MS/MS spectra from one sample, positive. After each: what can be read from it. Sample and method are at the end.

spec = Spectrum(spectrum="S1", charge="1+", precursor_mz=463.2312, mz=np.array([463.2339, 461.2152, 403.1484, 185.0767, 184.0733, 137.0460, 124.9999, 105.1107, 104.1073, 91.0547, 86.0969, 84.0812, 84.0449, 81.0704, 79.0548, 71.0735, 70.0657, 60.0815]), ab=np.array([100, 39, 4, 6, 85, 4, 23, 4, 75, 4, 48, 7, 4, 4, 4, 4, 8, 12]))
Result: By mass alone: 137.0460 C5H5N4O+, 104.1073 C5H14NO+, 86.0969 C5H12N+, 84.0812 C5H10N+, 70.0657 C4H8N+, 60.0815 C3H10N+. Possible markers: 104.1073 (choline). No formula scored well. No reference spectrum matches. Eluted at 2.3 min.

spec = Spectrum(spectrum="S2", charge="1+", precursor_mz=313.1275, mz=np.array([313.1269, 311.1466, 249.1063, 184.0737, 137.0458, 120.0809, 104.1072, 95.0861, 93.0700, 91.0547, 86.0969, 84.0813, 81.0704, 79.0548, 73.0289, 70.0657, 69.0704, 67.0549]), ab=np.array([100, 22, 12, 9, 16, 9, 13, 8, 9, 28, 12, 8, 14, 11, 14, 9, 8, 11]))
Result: By mass alone: 120.0809 C8H10N+, 104.1072 C5H14NO+, 95.0861 C7H11+, 93.0700 C7H9+, 91.0547 C7H7+, 86.0969 C5H12N+, 84.0813 C5H10N+, 81.0704 C6H9+, 79.0548 C6H7+, 73.0289 C3H5O2+, 70.0657 C4H8N+, 69.0704 C5H9+, 67.0549 C5H7+. Possible markers: 120.0809 (phenylalanine immonium), 104.1072 (choline), 91.0547 (benzyl or tropylium). No formula scored well. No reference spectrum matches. Eluted at 2.3 min.

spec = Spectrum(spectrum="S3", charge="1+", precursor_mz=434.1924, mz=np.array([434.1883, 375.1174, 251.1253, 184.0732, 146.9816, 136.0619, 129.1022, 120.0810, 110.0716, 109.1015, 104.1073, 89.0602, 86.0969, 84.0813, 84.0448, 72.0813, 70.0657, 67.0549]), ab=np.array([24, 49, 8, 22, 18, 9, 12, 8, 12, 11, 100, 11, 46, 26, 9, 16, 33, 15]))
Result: Tentatively the lipid LPC 9:1;O (C17H34NO8P, [M+Na]+). A better scan would help confirm this. Eluted at 2.2 min.
Peak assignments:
- m/z 434.1883 C17H34NNaO8P+ precursor
- m/z 375.1174 C14H25NaO8P+
- m/z 251.1253 C12H20NaO4+
- m/z 146.9816 C2H5NaO4P+
- m/z 120.0810 C8H10N+
- m/z 109.1015 C8H13+
- m/z 104.1073 C5H14NO+
- m/z 89.0602 C4H9O2+
- m/z 86.0969 C5H12N+
- m/z 84.0813 C5H10N+
- m/z 84.0448 C4H6NO+
- m/z 72.0813 C4H10N+
- m/z 70.0657 C4H8N+
- m/z 67.0549 C5H7+

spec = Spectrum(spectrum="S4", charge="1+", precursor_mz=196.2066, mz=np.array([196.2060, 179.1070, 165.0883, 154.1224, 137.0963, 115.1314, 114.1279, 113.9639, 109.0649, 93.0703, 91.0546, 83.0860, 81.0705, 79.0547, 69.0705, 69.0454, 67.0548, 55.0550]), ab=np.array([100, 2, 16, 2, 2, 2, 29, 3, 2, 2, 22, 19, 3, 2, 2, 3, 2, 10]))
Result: C13H26N+; most likely C13H25N as [M+H]+. No structure assigned. Eluted at 2.3 min.
Peak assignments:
- m/z 196.2060 C13H26N+ precursor
- m/z 114.1279 C7H16N+
- m/z 93.0703 C7H9+
- m/z 83.0860 C6H11+
- m/z 81.0705 C6H9+
- m/z 79.0547 C6H7+
- m/z 69.0705 C5H9+
- m/z 67.0548 C5H7+
- m/z 55.0550 C4H7+
Possible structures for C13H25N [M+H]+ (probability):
- N,N-Dicyclohexylmethylamine, CN(C1CCCCC1)C1CCCCC1 15%
- something else 85%

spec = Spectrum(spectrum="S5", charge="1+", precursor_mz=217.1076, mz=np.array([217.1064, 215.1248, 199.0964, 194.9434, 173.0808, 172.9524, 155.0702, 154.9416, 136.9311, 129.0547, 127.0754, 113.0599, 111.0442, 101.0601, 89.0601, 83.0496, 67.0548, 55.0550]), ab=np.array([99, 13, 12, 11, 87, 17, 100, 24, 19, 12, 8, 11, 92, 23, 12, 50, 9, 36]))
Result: C10H17O5+; most likely C10H16O5 as [M+H]+. No structure assigned. Eluted at 2.3 min.
Peak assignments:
- m/z 217.1064 C10H17O5+ precursor
- m/z 199.0964 C10H15O4+
- m/z 173.0808 C8H13O4+
- m/z 155.0702 C8H11O3+
- m/z 129.0547 C6H9O3+
- m/z 127.0754 C7H11O2+
- m/z 113.0599 C6H9O2+
- m/z 111.0442 C6H7O2+
- m/z 101.0601 C5H9O2+
- m/z 89.0601 C4H9O2+
- m/z 83.0496 C5H7O+
- m/z 67.0548 C5H7+
- m/z 55.0550 C4H7+
Possible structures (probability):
- Lactone G (AA-DEG), O=C1CCCCC(=O)OCCOCCO1 as [M+H]+ 30%
- bis(2-hydroxyethyl) hexanedioate, O=C(CCCCC(=O)OCCO)OCCO as [M+H-H2O]+ 14%
- something else 56%

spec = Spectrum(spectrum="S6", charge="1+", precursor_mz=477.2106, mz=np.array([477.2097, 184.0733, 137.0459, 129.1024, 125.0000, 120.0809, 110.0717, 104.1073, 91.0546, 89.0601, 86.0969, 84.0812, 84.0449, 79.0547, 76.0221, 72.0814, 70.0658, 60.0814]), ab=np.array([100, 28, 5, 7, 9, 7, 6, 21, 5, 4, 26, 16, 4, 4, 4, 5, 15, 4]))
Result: By mass alone: 120.0809 C8H10N+, 110.0717 C5H8N3+, 104.1073 C5H14NO+, 91.0546 C7H7+, 89.0601 C4H9O2+, 86.0969 C5H12N+, 84.0812 C5H10N+, 84.0449 C4H6NO+, 79.0547 C6H7+, 72.0814 C4H10N+, 70.0658 C4H8N+, 60.0814 C3H10N+. Possible markers: 120.0809 (phenylalanine immonium), 110.0717 (histidine immonium), 104.1073 (choline). No formula scored well. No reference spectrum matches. Eluted at 2.3 min.

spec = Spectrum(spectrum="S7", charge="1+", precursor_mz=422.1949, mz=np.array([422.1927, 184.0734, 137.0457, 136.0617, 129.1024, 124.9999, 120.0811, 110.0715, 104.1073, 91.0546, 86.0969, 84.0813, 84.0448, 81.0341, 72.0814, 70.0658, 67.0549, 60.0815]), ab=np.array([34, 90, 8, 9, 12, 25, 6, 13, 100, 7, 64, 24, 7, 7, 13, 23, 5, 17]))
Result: By mass alone: 129.1024 C6H13N2O+, 120.0811 C8H10N+, 110.0715 C5H8N3+, 104.1073 C5H14NO+, 91.0546 C7H7+, 86.0969 C5H12N+, 84.0813 C5H10N+, 84.0448 C4H6NO+, 81.0341 C5H5O+, 72.0814 C4H10N+, 70.0658 C4H8N+, 67.0549 C5H7+, 60.0815 C3H10N+. Possible markers: 104.1073 (choline), 84.0813 (lysine or pipecolate immonium), 70.0658 (proline immonium). No formula scored well. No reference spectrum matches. Eluted at 2.2 min.

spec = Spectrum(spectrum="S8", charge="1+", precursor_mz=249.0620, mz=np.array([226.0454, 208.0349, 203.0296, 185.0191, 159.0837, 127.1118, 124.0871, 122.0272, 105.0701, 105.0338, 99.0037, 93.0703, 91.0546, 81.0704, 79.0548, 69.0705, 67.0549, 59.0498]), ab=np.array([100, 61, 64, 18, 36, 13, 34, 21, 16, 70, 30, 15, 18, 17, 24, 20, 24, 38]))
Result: By mass alone: 93.0703 C7H9+, 91.0546 C7H7+, 59.0498 C3H7O+. Possible markers: 91.0546 (benzyl or tropylium). No formula scored well. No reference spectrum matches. Eluted at 2.3 min.

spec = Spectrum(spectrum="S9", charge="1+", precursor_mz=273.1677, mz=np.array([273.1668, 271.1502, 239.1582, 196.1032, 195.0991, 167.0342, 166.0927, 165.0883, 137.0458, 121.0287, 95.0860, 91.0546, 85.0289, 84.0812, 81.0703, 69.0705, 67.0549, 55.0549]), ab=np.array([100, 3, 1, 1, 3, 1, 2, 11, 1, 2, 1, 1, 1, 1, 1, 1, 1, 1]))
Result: Ion formula probably C12H26NaO5+. This ion alone may not settle the call. Eluted at 2.3 min.

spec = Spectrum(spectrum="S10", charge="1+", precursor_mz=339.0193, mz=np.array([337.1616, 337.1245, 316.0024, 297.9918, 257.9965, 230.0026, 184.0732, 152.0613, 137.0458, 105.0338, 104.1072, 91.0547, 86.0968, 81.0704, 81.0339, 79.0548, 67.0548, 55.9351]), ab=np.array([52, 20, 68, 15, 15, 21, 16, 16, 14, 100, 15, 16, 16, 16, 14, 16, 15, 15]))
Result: By mass alone: 104.1072 C5H14NO+, 91.0547 C7H7+, 86.0968 C5H12N+, 81.0704 C6H9+, 81.0339 C5H5O+, 79.0548 C6H7+, 67.0548 C5H7+. Possible markers: 104.1072 (choline), 91.0547 (benzyl or tropylium). No formula scored well. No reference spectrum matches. Eluted at 2.3 min.

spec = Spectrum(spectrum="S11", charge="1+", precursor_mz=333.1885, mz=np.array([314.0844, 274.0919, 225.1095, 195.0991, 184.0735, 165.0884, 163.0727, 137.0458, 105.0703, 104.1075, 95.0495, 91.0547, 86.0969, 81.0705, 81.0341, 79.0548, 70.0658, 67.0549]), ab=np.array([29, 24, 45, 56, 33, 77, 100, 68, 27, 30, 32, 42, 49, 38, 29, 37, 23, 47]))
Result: By mass alone: 105.0703 C8H9+, 104.1075 C5H14NO+, 95.0495 C6H7O+, 91.0547 C7H7+, 86.0969 C5H12N+, 81.0705 C6H9+, 81.0341 C5H5O+, 79.0548 C6H7+, 70.0658 C4H8N+, 67.0549 C5H7+. Possible markers: 104.1075 (choline), 91.0547 (benzyl or tropylium), 70.0658 (proline immonium). No formula scored well. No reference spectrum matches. Eluted at 2.3 min.

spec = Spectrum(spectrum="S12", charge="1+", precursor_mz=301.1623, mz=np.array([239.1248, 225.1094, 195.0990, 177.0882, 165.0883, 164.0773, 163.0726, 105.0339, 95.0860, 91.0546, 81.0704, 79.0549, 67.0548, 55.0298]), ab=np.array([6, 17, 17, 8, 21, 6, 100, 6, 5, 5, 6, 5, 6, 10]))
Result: C11H21N6O4+; most likely C11H20N6O4 as [M+H]+. No structure assigned. A better scan would help confirm this. Eluted at 2.3 min.
Peak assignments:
- m/z 239.1248 C9H15N6O2+
- m/z 225.1094 C8H13N6O2+
- m/z 195.0990 C7H11N6O+
- m/z 177.0882 C6H13N2O4+
- m/z 105.0339 C7H5O+
- m/z 95.0860 C7H11+
- m/z 91.0546 C7H7+
- m/z 81.0704 C6H9+
- m/z 79.0549 C6H7+
- m/z 67.0548 C5H7+
- m/z 55.0298 C2H3N2+
Possible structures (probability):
- COCNc1nc(N(CO)COC)nc(N(CO)COC)n1 as [M+H-H2O]+ 15%
- COCNc1nc(NC(C)=O)nc(N(COC)COC)n1 as [M+H]+ 6%
- COCN(CO)c1nc(NCO)nc(N(COC)COC)n1 as [M+H-H2O]+ 5%
- COCNc1nc(N(C)COC)nc(N(C=O)COC)n1 as [M+H]+ 3%
- something else 71%

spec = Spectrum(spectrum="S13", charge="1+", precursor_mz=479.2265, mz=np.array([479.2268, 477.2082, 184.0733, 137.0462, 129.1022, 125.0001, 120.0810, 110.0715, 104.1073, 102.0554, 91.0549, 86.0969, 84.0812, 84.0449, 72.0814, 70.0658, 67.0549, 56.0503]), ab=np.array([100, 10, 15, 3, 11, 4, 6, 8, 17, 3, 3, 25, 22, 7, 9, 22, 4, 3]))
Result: By mass alone: 137.0462 C5H5N4O+, 120.0810 C8H10N+, 110.0715 C5H8N3+, 104.1073 C5H14NO+, 102.0554 C4H8NO2+, 91.0549 C7H7+, 86.0969 C5H12N+, 84.0812 C5H10N+, 84.0449 C4H6NO+, 72.0814 C4H10N+, 70.0658 C4H8N+, 67.0549 C5H7+, 56.0503 C3H6N+. Possible markers: 120.0810 (phenylalanine immonium), 110.0715 (histidine immonium), 104.1073 (choline). No formula scored well. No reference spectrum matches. Eluted at 2.3 min.

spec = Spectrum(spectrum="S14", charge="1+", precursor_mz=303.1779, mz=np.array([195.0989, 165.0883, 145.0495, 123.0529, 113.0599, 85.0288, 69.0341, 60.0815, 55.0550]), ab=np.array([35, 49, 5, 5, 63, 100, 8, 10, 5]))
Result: By mass alone: 85.0288 C4H5O2+, 69.0341 C4H5O+, 60.0815 C3H10N+, 55.0550 C4H7+. Possible markers: 85.0288 (the acylcarnitine marker). No formula scored well. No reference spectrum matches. Eluted at 2.3 min.

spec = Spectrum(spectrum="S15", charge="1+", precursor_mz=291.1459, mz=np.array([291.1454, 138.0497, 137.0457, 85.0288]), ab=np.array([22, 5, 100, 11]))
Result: By mass alone: 85.0288 C4H5O2+. Candidate ion formulas, none certain: C14H19N4O3+ (91% of fragment height). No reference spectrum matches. Eluted at 2.2 min.

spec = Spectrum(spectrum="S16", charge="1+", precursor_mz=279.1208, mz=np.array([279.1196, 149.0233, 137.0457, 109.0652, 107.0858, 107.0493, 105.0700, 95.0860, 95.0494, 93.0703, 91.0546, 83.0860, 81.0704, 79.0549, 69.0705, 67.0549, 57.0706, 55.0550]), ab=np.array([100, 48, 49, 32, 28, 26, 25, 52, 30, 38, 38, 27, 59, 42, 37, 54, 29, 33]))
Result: By mass alone: 109.0652 C7H9O+, 107.0858 C8H11+, 107.0493 C7H7O+, 105.0700 C8H9+, 95.0860 C7H11+, 95.0494 C6H7O+, 93.0703 C7H9+, 91.0546 C7H7+, 83.0860 C6H11+, 81.0704 C6H9+, 79.0549 C6H7+, 69.0705 C5H9+, 67.0549 C5H7+, 57.0706 C4H9+, 55.0550 C4H7+. Possible markers: 91.0546 (benzyl or tropylium). No formula scored well. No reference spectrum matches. Eluted at 2.3 min.

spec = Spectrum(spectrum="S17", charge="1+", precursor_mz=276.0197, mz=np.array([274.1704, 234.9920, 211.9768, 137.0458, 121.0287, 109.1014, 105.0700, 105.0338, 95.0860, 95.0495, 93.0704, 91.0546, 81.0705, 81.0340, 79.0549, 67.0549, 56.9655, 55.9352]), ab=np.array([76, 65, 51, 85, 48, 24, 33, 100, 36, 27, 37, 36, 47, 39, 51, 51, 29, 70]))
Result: By mass alone: 93.0704 C7H9+, 81.0705 C6H9+, 81.0340 C5H5O+, 79.0549 C6H7+, 67.0549 C5H7+. No formula scored well. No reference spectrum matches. Eluted at 2.3 min.

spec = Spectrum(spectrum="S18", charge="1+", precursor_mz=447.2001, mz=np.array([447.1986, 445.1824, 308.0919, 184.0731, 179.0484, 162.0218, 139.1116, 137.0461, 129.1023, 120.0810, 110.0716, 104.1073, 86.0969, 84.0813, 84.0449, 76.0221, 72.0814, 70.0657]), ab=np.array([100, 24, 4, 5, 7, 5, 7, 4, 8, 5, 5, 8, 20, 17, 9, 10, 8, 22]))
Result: By mass alone: 137.0461 C5H5N4O+, 120.0810 C8H10N+, 110.0716 C5H8N3+, 104.1073 C5H14NO+, 86.0969 C5H12N+, 84.0813 C5H10N+, 84.0449 C4H6NO+, 72.0814 C4H10N+, 70.0657 C4H8N+. Possible markers: 120.0810 (phenylalanine immonium), 110.0716 (histidine immonium), 104.1073 (choline). No formula scored well. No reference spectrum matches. Eluted at 2.2 min.

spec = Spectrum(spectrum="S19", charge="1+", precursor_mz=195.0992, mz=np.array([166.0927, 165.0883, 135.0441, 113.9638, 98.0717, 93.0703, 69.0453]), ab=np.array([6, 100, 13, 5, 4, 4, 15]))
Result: Ion formula probably C9H16NaO3+. This spectrum alone may not be enough to confirm it. Eluted at 2.3 min.
Peak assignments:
- m/z 165.0883 C8H14NaO2+
- m/z 93.0703 C7H9+

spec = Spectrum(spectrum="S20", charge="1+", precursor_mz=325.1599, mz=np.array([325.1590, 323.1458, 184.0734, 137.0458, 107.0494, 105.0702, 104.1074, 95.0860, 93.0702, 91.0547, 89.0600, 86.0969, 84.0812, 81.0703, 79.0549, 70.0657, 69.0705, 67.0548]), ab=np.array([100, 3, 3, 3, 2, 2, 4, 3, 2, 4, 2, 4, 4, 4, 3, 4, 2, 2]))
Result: Candidate ion formulas, none certain: C12H25N2O8+ (94% of fragment height). If right, neutral C12H24N2O8, [M+H]+. Assuming C12H25N2O8+: fragments: 137.0458 C4H9O5+, 107.0494 C7H7O+, 105.0702 C8H9+, 104.1074 C5H14NO+, 95.0860 C7H11+, 93.0702 C7H9+, 91.0547 C7H7+, 89.0600 C4H9O2+, 86.0969 C5H12N+, 84.0812 C5H10N+, 81.0703 C6H9+, 79.0549 C6H7+, 70.0657 C4H8N+, 69.0705 C5H9+, 67.0548 C5H7+. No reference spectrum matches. Eluted at 2.3 min.

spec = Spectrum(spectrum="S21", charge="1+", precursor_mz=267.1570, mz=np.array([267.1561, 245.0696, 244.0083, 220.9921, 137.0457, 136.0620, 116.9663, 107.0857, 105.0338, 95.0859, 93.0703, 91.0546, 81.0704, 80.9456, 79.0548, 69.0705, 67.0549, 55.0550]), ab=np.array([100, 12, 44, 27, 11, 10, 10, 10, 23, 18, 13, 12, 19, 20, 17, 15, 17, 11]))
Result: Ion formula probably C13H24NaO4+. A better scan would help confirm this. Eluted at 2.3 min.
Peak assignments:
- m/z 267.1561 C13H24NaO4+ precursor
- m/z 107.0857 C8H11+
- m/z 105.0338 C7H5O+
- m/z 95.0859 C7H11+
- m/z 93.0703 C7H9+
- m/z 91.0546 C7H7+
- m/z 81.0704 C6H9+
- m/z 79.0548 C6H7+
- m/z 69.0705 C5H9+
- m/z 67.0549 C5H7+
- m/z 55.0550 C4H7+

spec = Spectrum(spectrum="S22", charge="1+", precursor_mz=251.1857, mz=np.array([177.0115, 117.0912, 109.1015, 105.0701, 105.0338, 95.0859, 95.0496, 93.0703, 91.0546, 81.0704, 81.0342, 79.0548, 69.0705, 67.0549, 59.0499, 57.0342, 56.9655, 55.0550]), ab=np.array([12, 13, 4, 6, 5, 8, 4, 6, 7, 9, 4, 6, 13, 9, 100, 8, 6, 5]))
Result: C12H27O5+; most likely C12H26O5 as [M+H]+. No structure assigned. Class: Organooxygen compounds. A better scan would help confirm this. Eluted at 2.3 min.
Peak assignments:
- m/z 117.0912 C6H13O2+
- m/z 109.1015 C8H13+
- m/z 105.0701 C8H9+
- m/z 95.0859 C7H11+
- m/z 95.0496 C6H7O+
- m/z 93.0703 C7H9+
- m/z 91.0546 C7H7+
- m/z 81.0704 C6H9+
- m/z 81.0342 C5H5O+
- m/z 79.0548 C6H7+
- m/z 69.0705 C5H9+
- m/z 67.0549 C5H7+
- m/z 59.0499 C3H7O+
- m/z 57.0342 C3H5O+
- m/z 55.0550 C4H7+
Possible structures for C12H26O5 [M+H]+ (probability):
- Tetrapropylene glycol, CC(O)COC(C)COC(C)COC(C)CO 24%
- something else 76%

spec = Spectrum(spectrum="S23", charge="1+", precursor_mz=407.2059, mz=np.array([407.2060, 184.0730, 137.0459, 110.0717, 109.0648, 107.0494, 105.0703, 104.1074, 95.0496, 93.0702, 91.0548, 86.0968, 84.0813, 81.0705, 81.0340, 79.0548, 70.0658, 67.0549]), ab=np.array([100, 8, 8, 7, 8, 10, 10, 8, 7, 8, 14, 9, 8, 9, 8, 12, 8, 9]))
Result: By mass alone: 110.0717 C5H8N3+, 107.0494 C7H7O+, 105.0703 C8H9+, 104.1074 C5H14NO+, 95.0496 C6H7O+, 93.0702 C7H9+, 91.0548 C7H7+, 86.0968 C5H12N+, 84.0813 C5H10N+, 81.0705 C6H9+, 81.0340 C5H5O+, 79.0548 C6H7+, 70.0658 C4H8N+, 67.0549 C5H7+. Possible markers: 110.0717 (histidine immonium), 104.1074 (choline), 91.0548 (benzyl or tropylium). No formula scored well. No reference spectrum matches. Eluted at 2.3 min.

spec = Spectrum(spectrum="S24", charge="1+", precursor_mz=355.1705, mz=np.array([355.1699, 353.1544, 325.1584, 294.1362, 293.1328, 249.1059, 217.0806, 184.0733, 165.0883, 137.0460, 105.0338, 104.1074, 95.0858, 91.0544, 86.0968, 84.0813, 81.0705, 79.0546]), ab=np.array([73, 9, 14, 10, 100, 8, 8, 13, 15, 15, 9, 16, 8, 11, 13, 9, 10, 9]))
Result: By mass alone: 137.0460 C5H5N4O+, 104.1074 C5H14NO+, 95.0858 C7H11+, 91.0544 C7H7+, 86.0968 C5H12N+, 84.0813 C5H10N+, 81.0705 C6H9+, 79.0546 C6H7+. Possible markers: 104.1074 (choline). No formula scored well. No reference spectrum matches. Eluted at 2.3 min.

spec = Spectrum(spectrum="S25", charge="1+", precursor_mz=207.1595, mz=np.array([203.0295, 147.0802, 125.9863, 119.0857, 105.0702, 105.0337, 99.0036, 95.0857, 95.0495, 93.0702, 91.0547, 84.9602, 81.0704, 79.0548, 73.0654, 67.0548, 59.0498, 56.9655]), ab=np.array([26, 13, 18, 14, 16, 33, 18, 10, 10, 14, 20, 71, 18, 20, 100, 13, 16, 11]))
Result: C10H23O4+; most likely C10H22O4 as [M+H]+. No structure assigned. Eluted at 2.3 min.
Peak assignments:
- m/z 119.0857 C9H11+
- m/z 105.0702 C8H9+
- m/z 95.0857 C7H11+
- m/z 95.0495 C6H7O+
- m/z 93.0702 C7H9+
- m/z 91.0547 C7H7+
- m/z 81.0704 C6H9+
- m/z 79.0548 C6H7+
- m/z 73.0654 C4H9O+
- m/z 67.0548 C5H7+
- m/z 59.0498 C3H7O+

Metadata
Source: Mus musculus
MS platform: Q Exactive
Sample metadata: latitude and longitude as deposited: 35.19 N, 97.44 W; extract: methanol-water (1:1); method: C8 column, positive mode, Q Exactive; material: heart slices
Study: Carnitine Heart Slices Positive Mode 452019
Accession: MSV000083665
